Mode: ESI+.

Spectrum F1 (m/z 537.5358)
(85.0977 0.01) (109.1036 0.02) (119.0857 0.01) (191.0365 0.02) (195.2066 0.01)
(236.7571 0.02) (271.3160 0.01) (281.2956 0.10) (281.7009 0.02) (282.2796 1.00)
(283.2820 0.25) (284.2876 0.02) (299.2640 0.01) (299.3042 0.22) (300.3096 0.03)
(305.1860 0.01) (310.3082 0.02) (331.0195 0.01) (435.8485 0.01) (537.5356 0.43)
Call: [M+H]+ of C34H68N2O2; a weak lead is N-[2-(hexadecanoylamino)ethyl]hexadecanamide, CCCCCCCCCCCCCCCC(=O)NCCNC(=O)CCCCCCCCCCCCCCC or something close to it. Class: Fatty Acyls. Confidence 0.67. Retention 10.4 min.
Possible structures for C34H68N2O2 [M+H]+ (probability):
  0.67 N-[2-(hexadecanoylamino)ethyl]hexadecanamide, CCCCCCCCCCCCCCCC(=O)NCCNC(=O)CCCCCCCCCCCCCCC
  0.33 none of these
Annotated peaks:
  537.5356 C34H69N2O2+ (precursor)
  299.3042 C18H39N2O+
  282.2796 C18H36NO+
  281.2956 C18H37N2+

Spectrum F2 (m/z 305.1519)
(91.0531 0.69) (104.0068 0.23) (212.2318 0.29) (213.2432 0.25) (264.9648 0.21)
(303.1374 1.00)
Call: Formula candidates: C21H21O2+ (48% of fragment height). Retention 10.3 min.

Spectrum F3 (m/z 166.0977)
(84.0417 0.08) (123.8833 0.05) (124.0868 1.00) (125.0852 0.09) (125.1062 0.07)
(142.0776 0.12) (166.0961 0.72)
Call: Likely formula C8H11N3O ([M+H]+, ion C8H12N3O+). A better scan would help confirm this. Confidence 0.83. Retention 10.5 min.
Annotated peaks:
  166.0961 C8H12N3O+ (precursor)
  124.0868 C6H10N3+ loss of C2H2O

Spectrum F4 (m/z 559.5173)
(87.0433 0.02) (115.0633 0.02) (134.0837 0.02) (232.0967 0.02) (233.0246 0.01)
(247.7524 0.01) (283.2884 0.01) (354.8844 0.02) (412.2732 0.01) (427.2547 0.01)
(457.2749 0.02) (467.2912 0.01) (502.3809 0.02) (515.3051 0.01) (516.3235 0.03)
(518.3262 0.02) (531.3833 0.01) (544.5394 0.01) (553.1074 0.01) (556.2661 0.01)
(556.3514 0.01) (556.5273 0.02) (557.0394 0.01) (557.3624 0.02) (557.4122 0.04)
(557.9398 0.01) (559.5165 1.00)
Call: Composition C34H68N2NaO2+; not identified further. This ion alone may not settle the call. Retention 10.4 min.

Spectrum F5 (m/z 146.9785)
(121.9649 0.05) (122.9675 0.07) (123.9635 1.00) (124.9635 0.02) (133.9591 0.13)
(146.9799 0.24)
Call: Reads as inorganic or metal-containing ion. Confidence 0.80. Retention 10.3 min.

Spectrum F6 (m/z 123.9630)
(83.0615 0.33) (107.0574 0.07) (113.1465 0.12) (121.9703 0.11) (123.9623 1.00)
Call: Reads as inorganic or metal-containing ion. A better scan would help confirm this. Confidence 0.56. Retention 10.4 min.

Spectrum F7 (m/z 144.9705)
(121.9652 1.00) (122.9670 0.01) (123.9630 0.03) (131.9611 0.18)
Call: Reads as inorganic or metal-containing ion. Confidence 0.80. Retention 10.4 min.

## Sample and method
Organism: Homo sapiens
Instrument: maXis
Study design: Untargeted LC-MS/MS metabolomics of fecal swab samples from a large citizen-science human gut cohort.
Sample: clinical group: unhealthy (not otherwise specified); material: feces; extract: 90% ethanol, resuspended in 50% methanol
Study: AmericanGut3K dataset
